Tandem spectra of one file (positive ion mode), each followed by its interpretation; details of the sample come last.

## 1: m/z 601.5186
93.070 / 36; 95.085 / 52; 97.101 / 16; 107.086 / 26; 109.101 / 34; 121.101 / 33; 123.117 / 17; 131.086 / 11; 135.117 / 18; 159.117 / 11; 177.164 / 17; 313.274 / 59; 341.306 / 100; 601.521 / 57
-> Best ion formula, uncertain: C39H69O4+. It comes off at 1033 s.
Peak assignments: 93.070 C7H9+ | 95.085 C7H11+ | 97.101 C7H13+ | 107.086 C8H11+ | 109.101 C8H13+ | 121.101 C9H13+ | 123.117 C9H15+ | 131.086 C10H11+ | 135.117 C10H15+ | 159.117 C12H15+ | 177.164 C13H21+ | 313.274 C19H37O3+ | 341.306 C21H41O3+ | 601.521 precursor

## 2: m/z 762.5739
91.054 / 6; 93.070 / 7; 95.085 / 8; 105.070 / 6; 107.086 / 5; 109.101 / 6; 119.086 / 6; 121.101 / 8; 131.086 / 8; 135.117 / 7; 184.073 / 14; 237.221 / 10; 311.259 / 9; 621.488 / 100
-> Low-mass fragments fit 135.117 C10H15+, 131.086 C10H11+, 121.101 C9H13+, 119.086 C9H11+, 109.101 C8H13+, 105.070 C8H9+, 95.085 C7H11+, 93.070 C7H9+, 91.054 C7H7+. It comes off at 1034 s.

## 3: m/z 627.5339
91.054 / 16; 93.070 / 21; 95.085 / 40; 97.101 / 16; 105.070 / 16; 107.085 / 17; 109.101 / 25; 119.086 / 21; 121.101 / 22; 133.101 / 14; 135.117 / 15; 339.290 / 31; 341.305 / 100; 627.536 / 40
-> Best ion formula, uncertain: C41H71O4+. Class: Glycerolipids. It comes off at 1047 s.
Peak assignments: 91.054 C7H7+ | 93.070 C7H9+ | 95.085 C7H11+ | 97.101 C7H13+ | 105.070 C8H9+ | 107.085 C8H11+ | 109.101 C8H13+ | 119.086 C9H11+ | 121.101 C9H13+ | 133.101 C10H13+ | 135.117 C10H15+ | 339.290 C21H39O3+ | 341.305 C21H41O3+ | 627.536 precursor

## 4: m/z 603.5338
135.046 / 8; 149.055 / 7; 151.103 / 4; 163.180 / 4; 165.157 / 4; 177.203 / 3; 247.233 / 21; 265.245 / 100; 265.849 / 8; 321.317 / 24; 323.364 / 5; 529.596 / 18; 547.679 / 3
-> Composition C39H71O4+; not identified further. A better scan would help confirm this. Much of the strong signal is not assigned to this ion. It comes off at 1049 s.

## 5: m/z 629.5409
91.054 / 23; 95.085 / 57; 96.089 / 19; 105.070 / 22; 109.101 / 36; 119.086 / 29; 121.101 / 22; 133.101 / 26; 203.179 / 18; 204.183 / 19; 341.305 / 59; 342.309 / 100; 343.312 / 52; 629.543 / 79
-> Best ion formula, uncertain: C41H71O4+. The selected precursor is its M+2 isotope peak. It comes off at 1053 s.

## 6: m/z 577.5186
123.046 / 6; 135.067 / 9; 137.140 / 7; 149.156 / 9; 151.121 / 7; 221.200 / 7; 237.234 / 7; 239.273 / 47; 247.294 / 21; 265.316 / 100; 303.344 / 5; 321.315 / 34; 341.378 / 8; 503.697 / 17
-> Best ion formula, uncertain: C37H69O4+. It comes off at 1055 s.

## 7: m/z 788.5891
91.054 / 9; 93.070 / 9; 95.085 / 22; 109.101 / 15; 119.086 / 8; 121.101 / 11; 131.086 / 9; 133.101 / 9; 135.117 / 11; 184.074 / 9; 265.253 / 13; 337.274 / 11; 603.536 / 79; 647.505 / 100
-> Low-mass fragments fit 135.117 C10H15+, 133.101 C10H13+, 131.086 C10H11+, 121.101 C9H13+, 119.086 C9H11+, 109.101 C8H13+, 95.085 C7H11+, 93.070 C7H9+, 91.054 C7H7+. It comes off at 1071 s.

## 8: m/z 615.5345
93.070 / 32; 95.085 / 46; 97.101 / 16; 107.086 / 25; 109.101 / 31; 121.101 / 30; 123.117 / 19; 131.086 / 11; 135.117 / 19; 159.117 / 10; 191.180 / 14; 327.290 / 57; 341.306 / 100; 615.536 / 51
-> Best ion formula, uncertain: C40H71O4+. Class: Glycerolipids. It comes off at 1077 s.
Peak assignments: 93.070 C7H9+ | 95.085 C7H11+ | 97.101 C7H13+ | 107.086 C8H11+ | 109.101 C8H13+ | 121.101 C9H13+ | 123.117 C9H15+ | 131.086 C10H11+ | 135.117 C10H15+ | 159.117 C12H15+ | 191.180 C14H23+ | 327.290 C20H39O3+ | 341.306 C21H41O3+ | 615.536 precursor

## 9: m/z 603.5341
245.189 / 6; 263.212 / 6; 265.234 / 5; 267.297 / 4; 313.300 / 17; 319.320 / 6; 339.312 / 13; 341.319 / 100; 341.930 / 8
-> Likely formula C39H72O5 ([M+H-H2O]+, ion C39H71O4+). Class: Glycerolipids. A better scan would help confirm this. It comes off at 1089 s.
Peak assignments: 341.319 C25H41+

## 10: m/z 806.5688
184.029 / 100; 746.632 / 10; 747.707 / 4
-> Best ion formula, uncertain: C46H81NO8P+. A better scan would help confirm this. It comes off at 1093 s.
Peak assignments: 184.029 C8H9O3P+•

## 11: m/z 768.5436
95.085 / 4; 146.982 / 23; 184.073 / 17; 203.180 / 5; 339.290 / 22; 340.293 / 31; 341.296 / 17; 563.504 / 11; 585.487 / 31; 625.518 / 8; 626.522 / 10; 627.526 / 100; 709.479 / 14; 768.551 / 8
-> Best ion formula, uncertain: C43H77NO8P+. The selected precursor is its M+2 isotope peak. It comes off at 1188 s.

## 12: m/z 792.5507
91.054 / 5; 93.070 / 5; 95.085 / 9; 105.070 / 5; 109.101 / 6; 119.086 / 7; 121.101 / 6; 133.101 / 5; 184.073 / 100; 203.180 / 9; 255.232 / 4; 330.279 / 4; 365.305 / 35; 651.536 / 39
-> Best ion formula, uncertain: C45H79NO8P+. A better scan would help confirm this. It comes off at 1221 s.
Peak assignments: 91.054 C7H7+ | 93.070 C7H9+ | 95.085 C7H11+ | 105.070 C8H9+ | 109.101 C8H13+ | 119.086 C9H11+ | 121.101 C9H13+ | 133.101 C10H13+ | 184.073 C5H15NO4P+ | 203.180 C15H23+ | 255.232 C16H31O2+ | 330.279 C22H36NO+ | 365.305 C23H41O3+ | 651.536 C43H71O4+

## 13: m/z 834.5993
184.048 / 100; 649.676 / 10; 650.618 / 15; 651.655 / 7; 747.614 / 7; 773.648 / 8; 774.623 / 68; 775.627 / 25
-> Best ion formula, uncertain: C48H85NO8P+. A better scan would help confirm this. It comes off at 1230 s.

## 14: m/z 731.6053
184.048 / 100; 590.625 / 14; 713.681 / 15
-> Best ion formula, uncertain: C41H84N2O6P+. It comes off at 1253 s.

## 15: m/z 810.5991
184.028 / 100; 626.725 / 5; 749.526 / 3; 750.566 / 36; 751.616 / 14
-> Best ion formula, uncertain: C46H85NO8P+. A better scan would help confirm this. It comes off at 1278 s.
Peak assignments: 184.028 C8H9O3P+•

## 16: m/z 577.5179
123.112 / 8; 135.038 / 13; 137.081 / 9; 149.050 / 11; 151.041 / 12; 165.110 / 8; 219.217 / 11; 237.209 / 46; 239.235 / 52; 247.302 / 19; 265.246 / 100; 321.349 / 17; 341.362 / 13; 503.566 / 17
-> Best ion formula, uncertain: C37H69O4+. A better scan would help confirm this. It comes off at 1280 s.

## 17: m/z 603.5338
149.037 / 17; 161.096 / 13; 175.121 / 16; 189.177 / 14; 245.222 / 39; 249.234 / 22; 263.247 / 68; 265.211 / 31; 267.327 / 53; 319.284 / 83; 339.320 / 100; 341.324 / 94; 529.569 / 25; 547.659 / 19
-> Best ion formula, uncertain: C39H71O4+. Much of the strong signal is not assigned to this ion. It comes off at 1307 s.

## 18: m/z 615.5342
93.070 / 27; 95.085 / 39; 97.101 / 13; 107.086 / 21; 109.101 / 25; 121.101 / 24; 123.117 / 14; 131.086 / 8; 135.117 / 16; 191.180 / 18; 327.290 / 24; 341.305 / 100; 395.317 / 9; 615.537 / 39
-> Best ion formula, uncertain: C40H71O4+. Class: Glycerolipids. It comes off at 1311 s.
Peak assignments: 93.070 C7H9+ | 95.085 C7H11+ | 97.101 C7H13+ | 107.086 C8H11+ | 109.101 C8H13+ | 121.101 C9H13+ | 123.117 C9H15+ | 131.086 C10H11+ | 135.117 C10H15+ | 191.180 C14H23+ | 327.290 C20H39O3+ | 341.305 C21H41O3+ | 395.317 C24H43O4+ | 615.537 precursor

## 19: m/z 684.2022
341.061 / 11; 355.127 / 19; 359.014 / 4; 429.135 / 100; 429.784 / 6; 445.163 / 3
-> Reads as siloxane background ion. A better scan would help confirm this. It comes off at 1322 s.

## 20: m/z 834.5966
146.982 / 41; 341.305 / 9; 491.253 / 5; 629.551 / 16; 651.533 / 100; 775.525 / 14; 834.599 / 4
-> Best ion formula, uncertain: C46H86NNaO8P+. Class: Glycerophospholipids. It comes off at 1332 s.
Peak assignments: 146.982 C2H5NaO4P+ | 341.305 C21H41O3+ | 491.253 C25H41NaO6P+ | 775.525 C43H77NaO8P+ (loss of C3H9N) | 834.599 precursor

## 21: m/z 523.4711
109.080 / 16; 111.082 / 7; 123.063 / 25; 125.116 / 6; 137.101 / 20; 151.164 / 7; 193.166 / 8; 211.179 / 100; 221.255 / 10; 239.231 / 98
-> Composition C33H63O4+; not identified further. A better scan would help confirm this. Much of the strong signal is not assigned to this ion. It comes off at 1338 s.

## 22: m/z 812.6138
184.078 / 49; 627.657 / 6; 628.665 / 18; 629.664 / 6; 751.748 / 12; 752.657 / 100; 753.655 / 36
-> Best ion formula, uncertain: C46H87NO8P+. Much of the strong signal is not assigned to this ion. It comes off at 1343 s.

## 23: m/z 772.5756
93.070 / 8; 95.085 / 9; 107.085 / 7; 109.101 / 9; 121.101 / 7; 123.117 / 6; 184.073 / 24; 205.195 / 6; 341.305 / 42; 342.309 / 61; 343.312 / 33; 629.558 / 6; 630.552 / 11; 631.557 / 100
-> Composition C43H81NO8P+; not identified further. Class: Glycerophospholipids. The selected precursor is its M+2 isotope peak. It comes off at 1349 s.

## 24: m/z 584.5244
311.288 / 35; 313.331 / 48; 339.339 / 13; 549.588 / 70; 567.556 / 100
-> Best ion formula, uncertain: C35H70NO5+. Much of the strong signal is not assigned to this ion. It comes off at 1350 s.

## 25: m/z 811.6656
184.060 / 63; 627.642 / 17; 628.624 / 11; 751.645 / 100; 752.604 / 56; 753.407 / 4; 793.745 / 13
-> Best ion formula, uncertain: C47H92N2O6P+. A better scan would help confirm this. It comes off at 1353 s.

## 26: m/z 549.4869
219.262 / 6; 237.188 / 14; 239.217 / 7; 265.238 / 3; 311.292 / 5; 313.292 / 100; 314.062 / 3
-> Composition C35H65O4+; not identified further. A better scan would help confirm this. Much of the strong signal is not assigned to this ion. It comes off at 1353 s.

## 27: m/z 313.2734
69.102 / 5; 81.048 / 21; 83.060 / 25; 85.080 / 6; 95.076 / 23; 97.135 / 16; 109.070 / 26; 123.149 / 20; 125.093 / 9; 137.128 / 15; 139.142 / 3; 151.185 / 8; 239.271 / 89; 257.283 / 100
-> Best ion formula, uncertain: C19H37O3+. Much of the strong signal is not assigned to this ion. It comes off at 1357 s.

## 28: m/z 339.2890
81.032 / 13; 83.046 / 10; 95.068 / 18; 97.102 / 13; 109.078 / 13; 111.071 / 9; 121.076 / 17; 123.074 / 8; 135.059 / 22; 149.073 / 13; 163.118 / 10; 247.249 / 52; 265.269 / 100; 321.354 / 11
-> Composition C21H39O3+; not identified further. A better scan would help confirm this. Much of the strong signal is not assigned to this ion. It comes off at 1363 s.

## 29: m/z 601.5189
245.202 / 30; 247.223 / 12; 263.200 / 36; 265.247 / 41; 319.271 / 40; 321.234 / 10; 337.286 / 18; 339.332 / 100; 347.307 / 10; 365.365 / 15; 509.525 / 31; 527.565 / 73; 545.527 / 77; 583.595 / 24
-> Best ion formula, uncertain: C39H69O4+. A better scan would help confirm this. Much of the strong signal is not assigned to this ion. It comes off at 1369 s.

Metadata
Organism or sample type: Homo sapiens
Acquired on: LTQ Orbitrap Velos
Study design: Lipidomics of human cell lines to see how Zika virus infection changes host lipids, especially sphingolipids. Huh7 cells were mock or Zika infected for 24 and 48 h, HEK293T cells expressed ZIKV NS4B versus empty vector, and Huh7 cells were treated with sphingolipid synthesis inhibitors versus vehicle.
Method: positive ion mode lipidomics, LC-MS/MS
Dose: 30 uM
Time: 72 h
Material: cultured cells (lipid extract)
Strain: Huh7 cell line
Study: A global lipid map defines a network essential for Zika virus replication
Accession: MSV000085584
